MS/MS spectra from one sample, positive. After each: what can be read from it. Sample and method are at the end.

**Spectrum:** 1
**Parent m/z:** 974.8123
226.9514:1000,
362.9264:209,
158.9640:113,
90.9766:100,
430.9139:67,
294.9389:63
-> Likely salt cluster ion: C14H10O24F6Na13+. Confidence 0.88. Energy setting: 30.

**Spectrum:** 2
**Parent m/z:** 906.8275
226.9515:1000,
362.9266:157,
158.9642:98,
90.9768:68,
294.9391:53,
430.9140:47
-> Likely salt cluster ion: C13H13O26Na14+. A better scan would help confirm this. Confidence 0.88. Energy setting: 30.

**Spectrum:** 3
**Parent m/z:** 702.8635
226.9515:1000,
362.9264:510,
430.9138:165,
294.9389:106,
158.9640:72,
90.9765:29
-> Likely salt cluster ion: C7H14O21P2Na9+. A better scan would help confirm this. Confidence 0.80. Energy setting: 20.

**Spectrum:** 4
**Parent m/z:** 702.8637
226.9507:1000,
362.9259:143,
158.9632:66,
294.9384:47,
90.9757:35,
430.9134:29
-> Likely salt cluster ion: C7H14O21P2Na9+. Confidence 0.82. Energy setting: 30.

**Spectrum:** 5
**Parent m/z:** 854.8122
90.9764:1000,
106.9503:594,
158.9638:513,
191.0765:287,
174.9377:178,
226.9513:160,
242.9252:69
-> Likely salt cluster ion: C12H8O20F6Na10K+. A better scan would help confirm this. Confidence 0.85. Energy setting: 50.

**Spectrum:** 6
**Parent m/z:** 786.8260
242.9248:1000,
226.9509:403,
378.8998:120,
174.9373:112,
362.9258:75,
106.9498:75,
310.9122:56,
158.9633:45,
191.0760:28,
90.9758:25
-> Likely salt cluster ion: C11H7O18F6Na9K+. Confidence 0.91. Energy setting: 25.

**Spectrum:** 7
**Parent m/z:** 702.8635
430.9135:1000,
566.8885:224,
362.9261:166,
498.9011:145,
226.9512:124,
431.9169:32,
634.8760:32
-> Likely salt cluster ion: C10H6O16F6Na9+. Confidence 0.91. Energy setting: 10.

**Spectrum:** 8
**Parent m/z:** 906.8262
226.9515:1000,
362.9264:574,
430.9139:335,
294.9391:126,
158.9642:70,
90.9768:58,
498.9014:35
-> Likely salt cluster ion: C13H13O26Na14+. Confidence 0.90. Energy setting: 25.

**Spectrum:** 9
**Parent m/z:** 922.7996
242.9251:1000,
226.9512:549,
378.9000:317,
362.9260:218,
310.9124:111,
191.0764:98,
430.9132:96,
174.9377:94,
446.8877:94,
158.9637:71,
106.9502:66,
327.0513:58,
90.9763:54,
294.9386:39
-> Likely salt cluster ion: C13H9O22F6Na11K+. Confidence 0.90. Energy setting: 25.

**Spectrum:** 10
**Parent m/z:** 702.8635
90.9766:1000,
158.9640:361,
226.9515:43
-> Likely salt cluster ion: C10H10O20Na11+. Confidence 0.90. Energy setting: 50.

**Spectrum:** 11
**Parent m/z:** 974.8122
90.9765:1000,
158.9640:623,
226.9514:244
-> Likely salt cluster ion: C14H14O28Na15+. Confidence 0.79. Energy setting: 50.

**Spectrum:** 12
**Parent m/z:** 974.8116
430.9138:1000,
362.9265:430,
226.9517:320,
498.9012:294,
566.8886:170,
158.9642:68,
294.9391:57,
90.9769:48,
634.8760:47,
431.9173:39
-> Likely salt cluster ion: C14H14O28Na15+. A better scan would help confirm this. Confidence 0.78. Energy setting: 20.

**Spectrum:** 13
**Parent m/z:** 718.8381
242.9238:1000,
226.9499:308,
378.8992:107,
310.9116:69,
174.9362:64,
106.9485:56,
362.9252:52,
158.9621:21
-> Likely salt cluster ion: C10H10O20Na10K+. Confidence 0.83. Energy setting: 30.

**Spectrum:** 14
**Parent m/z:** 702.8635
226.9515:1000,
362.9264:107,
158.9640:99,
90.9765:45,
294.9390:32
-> Likely salt cluster ion: C7H14O21P2Na9+. Confidence 0.82. Energy setting: 25.

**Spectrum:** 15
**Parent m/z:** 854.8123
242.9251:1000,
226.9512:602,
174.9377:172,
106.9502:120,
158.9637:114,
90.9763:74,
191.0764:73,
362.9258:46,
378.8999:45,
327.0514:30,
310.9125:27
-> Likely salt cluster ion: C12H12O24Na12K+. Confidence 0.93. Energy setting: 30.

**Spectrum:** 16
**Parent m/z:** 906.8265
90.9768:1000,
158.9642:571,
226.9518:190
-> Likely salt cluster ion: C13H13O26Na14+. A better scan would help confirm this. Confidence 0.88. Energy setting: 50.

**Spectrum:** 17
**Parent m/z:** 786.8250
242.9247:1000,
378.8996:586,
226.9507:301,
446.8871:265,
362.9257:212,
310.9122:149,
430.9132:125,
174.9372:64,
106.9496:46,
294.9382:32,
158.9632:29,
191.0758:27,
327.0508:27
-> Likely salt cluster ion: C11H7O18F6Na9K+. Confidence 0.91. Energy setting: 20.

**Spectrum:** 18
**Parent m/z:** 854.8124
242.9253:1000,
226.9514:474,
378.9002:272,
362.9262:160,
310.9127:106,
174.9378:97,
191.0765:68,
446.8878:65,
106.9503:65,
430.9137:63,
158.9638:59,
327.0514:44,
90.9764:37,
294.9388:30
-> Likely salt cluster ion: C12H12O24Na12K+. Confidence 0.93. Energy setting: 25.

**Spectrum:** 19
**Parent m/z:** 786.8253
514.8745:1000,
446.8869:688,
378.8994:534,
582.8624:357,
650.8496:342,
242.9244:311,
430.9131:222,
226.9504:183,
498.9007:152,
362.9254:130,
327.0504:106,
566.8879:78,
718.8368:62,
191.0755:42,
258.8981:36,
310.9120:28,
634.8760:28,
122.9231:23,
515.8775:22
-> Likely salt cluster ion: C11H7O18F6Na9K+. Confidence 0.89. Energy setting: 10.

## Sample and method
Species named by the depositors: Homo sapiens
Data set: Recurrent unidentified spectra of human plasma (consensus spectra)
